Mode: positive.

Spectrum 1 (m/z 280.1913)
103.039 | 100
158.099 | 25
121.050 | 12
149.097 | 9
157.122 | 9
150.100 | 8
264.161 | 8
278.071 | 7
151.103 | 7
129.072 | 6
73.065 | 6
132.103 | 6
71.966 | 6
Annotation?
Tentative formulas, best first: C16H26NO3+ (46% of fragment height). If right, neutral C16H25NO3, [M+H]+. Assuming C16H26NO3+: peaks explained: 157.122 C9H17O2+, 149.097 C10H13O+, 103.039 C4H7O3+. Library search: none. Observed at 630 s.

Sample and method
Instrument: Q Exactive
Preparation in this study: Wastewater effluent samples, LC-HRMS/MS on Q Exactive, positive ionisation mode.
Method: positive mode LC-MS/MS Q Exactive
Material: wastewater effluent
Study: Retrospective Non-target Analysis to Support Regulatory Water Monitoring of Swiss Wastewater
